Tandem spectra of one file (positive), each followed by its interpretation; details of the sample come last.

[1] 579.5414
	95.0867  510 [C7H11+]
	97.1023  215 [C7H13+]
	101.0609  44 [C5H9O2+]
	109.1024  354 [C8H13+]
	111.1181  103 [C8H15+]
	123.1182  225 [C9H15+]
	125.1340  34 [C9H17+]
	137.1340  116 [C10H17+]
	151.1499  45 [C11H19+]
	165.1655  28 [C12H21+]
	221.2291  28 [C16H29+]
	239.2397  159 [C16H31O+]
	249.2604  23 [C18H33+]
	267.2711  98 [C18H35O+]
	282.2823  20
	295.3139  72
	296.2981  307
	309.3298  75
	310.3138  315
	313.3247  145
	327.3406  117
	579.5411  999 [C37H71O4+ (precursor)]
Annotation: Ion formula probably C37H71O4+. Observed at 68.7 min.

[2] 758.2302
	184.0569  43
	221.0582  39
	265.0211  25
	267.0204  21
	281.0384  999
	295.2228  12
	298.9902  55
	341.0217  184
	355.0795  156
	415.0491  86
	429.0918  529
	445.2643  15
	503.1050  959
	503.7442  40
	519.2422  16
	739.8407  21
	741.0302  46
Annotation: Likely siloxane background ion. A better scan would help confirm this. Observed at 68.5 min.

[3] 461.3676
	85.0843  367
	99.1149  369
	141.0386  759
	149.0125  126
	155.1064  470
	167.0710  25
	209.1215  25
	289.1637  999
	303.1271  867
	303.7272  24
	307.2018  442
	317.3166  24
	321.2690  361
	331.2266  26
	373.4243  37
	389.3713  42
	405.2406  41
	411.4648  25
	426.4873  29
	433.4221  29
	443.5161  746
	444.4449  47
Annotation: Ion formula probably C29H49O4+. A better scan would help confirm this. Much of the strong signal is not assigned to this ion. Observed at 69.3 min.

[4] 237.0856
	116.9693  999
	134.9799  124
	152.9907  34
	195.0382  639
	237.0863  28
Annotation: Likely calcium adduct ion: CaC8H21O3S+. Observed at 69.3 min.

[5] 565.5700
	281.2983  219 [C18H37N2+]
	282.2822  989 [C18H36NO+]
	299.3090  370 [C18H39N2O+]
	309.3296  221 [C20H41N2+]
	310.3136  999 [C20H40NO+]
	327.3402  334 [C20H43N2O+]
	565.5706  17 [C36H73N2O2+ (precursor)]
Annotation: Likely N-[2-(hexadecanoylamino)ethyl]octadecanamide, CCCCCCCCCCCCCCCCCC(=O)NCCNC(=O)CCCCCCCCCCCCCCC or a close isomer (C36H72N2O2, [M+H]+). Class: Fatty Acyls. Observed at 68.6 min.
Possible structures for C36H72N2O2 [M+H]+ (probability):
  N-[2-(hexadecanoylamino)ethyl]octadecanamide, CCCCCCCCCCCCCCCCCC(=O)NCCNC(=O)CCCCCCCCCCCCCCC 73%
  other 27%

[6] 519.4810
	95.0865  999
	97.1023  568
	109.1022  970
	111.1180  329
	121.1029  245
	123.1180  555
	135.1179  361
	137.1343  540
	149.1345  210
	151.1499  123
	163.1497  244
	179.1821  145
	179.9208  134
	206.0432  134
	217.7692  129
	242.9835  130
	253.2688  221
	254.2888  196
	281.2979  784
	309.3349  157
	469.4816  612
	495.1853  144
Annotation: Low-mass fragments fit 163.1497 C12H19+, 151.1499 C11H19+, 149.1345 C11H17+, 137.1343 C10H17+, 135.1179 C10H15+, 123.1180 C9H15+, 121.1029 C9H13+, 111.1180 C8H15+, 109.1022 C8H13+, 97.1023 C7H13+, 95.0865 C7H11+. No formula scored well. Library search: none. Observed at 69.4 min.

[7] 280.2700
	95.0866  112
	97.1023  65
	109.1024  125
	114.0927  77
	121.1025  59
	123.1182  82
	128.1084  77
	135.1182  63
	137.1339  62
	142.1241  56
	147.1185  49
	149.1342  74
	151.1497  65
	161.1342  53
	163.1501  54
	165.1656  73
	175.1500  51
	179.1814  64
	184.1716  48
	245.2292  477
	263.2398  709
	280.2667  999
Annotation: No formula scored well. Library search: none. Observed at 68.9 min.

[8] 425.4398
	95.0866  432 [C7H11+]
	97.0659  225 [C6H9O+]
	97.1022  555 [C7H13+]
	101.0608  205 [C5H9O2+]
	103.0765  777 [C5H11O2+]
	107.0866  190 [C8H11+]
	109.1024  324 [C8H13+]
	111.0816  257 [C7H11O+]
	111.1181  226 [C8H15+]
	117.0922  297 [C6H13O2+]
	121.1024  331 [C9H13+]
	125.0973  329 [C8H13O+]
	135.1181  432 [C10H15+]
	139.1130  382 [C9H15O+]
	149.1339  397 [C11H17+]
	153.1289  313 [C10H17O+]
	163.1498  301 [C12H19+]
	167.1447  204 [C11H19O+]
	177.1656  196 [C13H21+]
	201.1868  171 [C12H25O2+]
	229.2184  195 [C14H29O2+ (loss of C14H28)]
	425.4391  999 [C28H57O2+ (precursor)]
Annotation: [M+H]+ of C28H56O2; a weak lead is methyl heptacosanoate, CCCCCCCCCCCCCCCCCCCCCCCCCCC(=O)OC or something close to it. Observed at 69.0 min.
Possible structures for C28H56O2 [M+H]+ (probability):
  methyl heptacosanoate, CCCCCCCCCCCCCCCCCCCCCCCCCCC(=O)OC 21%
  ethyl hexacosanoate, CCCCCCCCCCCCCCCCCCCCCCCCCC(=O)OCC 4%
  octacosanoate, CCCCCCCCCCCCCCCCCCCCCCCCCCCC(=O)O 3%
  other 72%

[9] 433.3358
	95.0867  306 [C7H11+]
	97.0658  102 [C6H9O+]
	97.1023  188 [C7H13+]
	98.9854  999
	107.0869  49 [C8H11+]
	109.1024  219 [C8H13+]
	111.1183  72 [C8H15+]
	117.0116  67
	121.1025  101 [C9H13+]
	123.1182  137 [C9H15+]
	135.1182  70 [C10H15+]
	137.1336  59 [C10H17+]
	147.1186  330 [C11H15+]
	149.0250  587 [C8H5O3+]
	149.1340  68 [C11H17+]
	154.1244  107
	163.0163  41
	171.1512  89
	245.0001  394
	321.0316  126
	377.0958  141
	415.3989  60
Annotation: Ion formula probably C27H45O4+. Observed at 69.1 min.

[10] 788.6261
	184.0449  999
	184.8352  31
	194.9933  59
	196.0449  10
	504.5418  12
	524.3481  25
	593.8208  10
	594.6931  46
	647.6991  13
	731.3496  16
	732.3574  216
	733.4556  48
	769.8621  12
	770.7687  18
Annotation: Ion formula probably C44H87NO8P+. Class: Glycerophospholipids. A better scan would help confirm this. Observed at 68.6 min.

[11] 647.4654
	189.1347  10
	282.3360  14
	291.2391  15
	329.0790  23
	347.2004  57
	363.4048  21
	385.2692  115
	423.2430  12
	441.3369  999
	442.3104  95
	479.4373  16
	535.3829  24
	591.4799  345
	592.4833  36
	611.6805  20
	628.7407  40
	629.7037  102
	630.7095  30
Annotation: Ion formula probably C42H64O3P+. A better scan would help confirm this. Observed at 69.4 min.

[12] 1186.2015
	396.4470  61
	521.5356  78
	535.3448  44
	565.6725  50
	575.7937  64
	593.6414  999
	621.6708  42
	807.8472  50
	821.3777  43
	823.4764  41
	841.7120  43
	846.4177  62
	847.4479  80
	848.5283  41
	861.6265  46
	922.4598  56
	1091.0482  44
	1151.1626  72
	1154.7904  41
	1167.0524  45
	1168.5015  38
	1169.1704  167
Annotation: Ion formula probably C76H153N4O4+. This ion alone may not settle the call. Much of the strong signal is not assigned to this ion. Observed at 68.5 min.

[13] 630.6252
	252.2716  132 [C17H34N+]
	264.2717  999 [C18H34N+]
	282.2824  233 [C18H36NO+]
	612.6155  25
	630.6255  27 [C42H80NO2+ (precursor)]
Annotation: A weak lead: Cer 42:2;O2, C42H81NO3, [M+H-H2O]+. Observed at 69.1 min.

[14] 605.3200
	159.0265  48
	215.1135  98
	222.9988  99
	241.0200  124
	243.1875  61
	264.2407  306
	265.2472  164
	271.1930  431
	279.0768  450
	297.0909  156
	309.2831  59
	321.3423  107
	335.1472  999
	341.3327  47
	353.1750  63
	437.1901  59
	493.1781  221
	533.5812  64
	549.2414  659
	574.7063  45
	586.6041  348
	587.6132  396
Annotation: Ion formula probably C33H51O6P2+. A better scan would help confirm this. Observed at 69.1 min.

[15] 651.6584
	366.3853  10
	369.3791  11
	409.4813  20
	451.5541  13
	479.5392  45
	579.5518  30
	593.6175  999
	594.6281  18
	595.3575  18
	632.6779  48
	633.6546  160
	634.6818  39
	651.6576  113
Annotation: Likely inorganic or metal-containing ion. A better scan would help confirm this. Observed at 68.5 min.

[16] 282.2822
	95.0867  79 [C7H11+ (loss of C11H25NO)]
	97.1023  135 [C7H13+ (loss of C11H23NO)]
	100.0768  70 [C5H10NO+ (loss of C13H26)]
	109.1024  73 [C8H13+ (loss of C10H23NO)]
	111.0817  53 [C7H11O+ (loss of C11H25N)]
	111.1181  105 [C8H15+ (loss of C10H21NO)]
	114.0926  102 [C6H12NO+ (loss of C12H24)]
	121.1025  57 [C9H13+ (loss of C9H23NO)]
	123.1183  45 [C9H15+ (loss of C9H21NO)]
	125.0975  50 [C8H13O+ (loss of C10H23N)]
	128.1084  83 [C7H14NO+ (loss of C11H22)]
	135.1183  95 [C10H15+ (loss of C8H21NO)]
	139.1132  42 [C9H15O+ (loss of C9H21N)]
	142.1241  64 [C8H16NO+ (loss of C10H20)]
	149.1341  91 [C11H17+ (loss of C7H19NO)]
	156.1401  51 [C9H18NO+ (loss of C9H18)]
	163.1500  59
	170.1557  39 [C10H20NO+ (loss of C8H16)]
	177.1657  37
	247.2447  287 [C18H31+ (loss of H2O + NH3)]
	265.2556  265 [C18H33O+ (loss of NH3)]
	282.2824  999 [C18H36NO+ (precursor)]
Annotation: A weak lead: FA 18:1 amide, C18H35NO, [M+H]+. Observed at 68.8 min.

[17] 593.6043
	309.3299  280 [C20H41N2+]
	310.3138  999 [C20H40NO+]
	327.3405  551 [C20H43N2O+]
	593.6044  33 [C38H77N2O2+ (precursor)]
Annotation: Likely CCCCCCCCCCCCCCCCCC(=O)NCCNC(=O)CCCCCCCCCCCCCCCCC or a close isomer (C38H76N2O2, [M+H]+). Class: Fatty Acyls. Observed at 68.8 min.
Possible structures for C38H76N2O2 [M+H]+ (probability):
  CCCCCCCCCCCCCCCCCC(=O)NCCNC(=O)CCCCCCCCCCCCCCCCC 75%
  other 25%

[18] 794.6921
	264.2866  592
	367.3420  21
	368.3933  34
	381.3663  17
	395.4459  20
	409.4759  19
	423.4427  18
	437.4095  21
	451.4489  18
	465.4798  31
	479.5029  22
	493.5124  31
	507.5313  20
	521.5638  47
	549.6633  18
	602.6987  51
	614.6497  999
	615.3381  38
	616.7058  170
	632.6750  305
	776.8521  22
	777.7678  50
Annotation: Ion formula C48H92NO7+; adduct and structure open. A better scan would help confirm this. Observed at 69.1 min.

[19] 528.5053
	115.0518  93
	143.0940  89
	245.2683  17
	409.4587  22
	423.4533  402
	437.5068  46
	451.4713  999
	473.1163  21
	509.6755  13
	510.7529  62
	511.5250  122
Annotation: Ion formula probably C32H66NO4+. A better scan would help confirm this. Observed at 68.8 min.

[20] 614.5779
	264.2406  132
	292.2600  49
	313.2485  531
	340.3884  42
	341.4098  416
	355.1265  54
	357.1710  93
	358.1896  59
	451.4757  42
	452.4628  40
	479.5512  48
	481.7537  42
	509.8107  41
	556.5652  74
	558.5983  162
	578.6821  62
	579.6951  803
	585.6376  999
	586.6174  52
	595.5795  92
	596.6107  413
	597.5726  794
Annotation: Ion formula probably C37H76NO5+. A better scan would help confirm this. Much of the strong signal is not assigned to this ion. Observed at 68.8 min.

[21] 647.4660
	91.0552  6
	95.0866  10
	97.1023  6
	109.1025  9
	123.1180  5
	133.1025  13 [C10H13+]
	147.1184  90 [C11H15+]
	161.1343  9
	174.9748  5
	189.1656  48 [C14H21+]
	235.0537  9
	291.1176  85 [C16H20O3P+]
	329.1699  14
	347.1806  251 [C20H28O3P+]
	385.2329  47
	403.2438  42 [C24H36O3P+]
	423.2132  14 [C26H32O3P+]
	441.2965  300
	479.2757  13 [C30H40O3P+ (loss of C12H24)]
	535.3418  9
	591.4025  78 [C38H56O3P+ (loss of C4H8)]
	647.4659  999 [C42H64O3P+ (precursor)]
Annotation: [M+H]+ of C42H63O3P; a weak lead is Irgafos 168, CC(C)(C)c1ccc(OP(Oc2ccc(C(C)(C)C)cc2C(C)(C)C)Oc2ccc(C(C)(C)C)cc2C(C)(C)C)c(C(C)(C)C)c1 or something close to it. Class: Benzene and substituted derivatives. Observed at 68.4 min.
Possible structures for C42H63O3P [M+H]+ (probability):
  Irgafos 168, CC(C)(C)c1ccc(OP(Oc2ccc(C(C)(C)C)cc2C(C)(C)C)Oc2ccc(C(C)(C)C)cc2C(C)(C)C)c(C(C)(C)C)c1 32%
  tris(3,5-ditert-butylphenyl) phosphite, CC(C)(C)c1cc(OP(Oc2cc(C(C)(C)C)cc(C(C)(C)C)c2)Oc2cc(C(C)(C)C)cc(C(C)(C)C)c2)cc(C(C)(C)C)c1 4%
  other 64%

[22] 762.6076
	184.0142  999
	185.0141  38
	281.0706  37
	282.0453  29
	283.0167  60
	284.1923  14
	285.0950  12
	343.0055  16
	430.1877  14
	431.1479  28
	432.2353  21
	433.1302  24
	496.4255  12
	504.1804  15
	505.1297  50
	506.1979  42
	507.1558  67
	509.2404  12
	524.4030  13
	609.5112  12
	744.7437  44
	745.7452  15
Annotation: Ion formula probably C42H85NO8P+. Class: Glycerophospholipids. Observed at 68.4 min.

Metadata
Species: Mus musculus
Instrument: LTQ Orbitrap Velos
Preparation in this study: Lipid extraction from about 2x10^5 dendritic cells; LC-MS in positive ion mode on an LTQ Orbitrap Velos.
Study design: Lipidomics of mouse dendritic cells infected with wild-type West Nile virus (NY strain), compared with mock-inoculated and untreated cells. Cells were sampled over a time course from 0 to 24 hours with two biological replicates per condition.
Material: dendritic cells
Time: 4 h
Treatment: mock inoculum
Method: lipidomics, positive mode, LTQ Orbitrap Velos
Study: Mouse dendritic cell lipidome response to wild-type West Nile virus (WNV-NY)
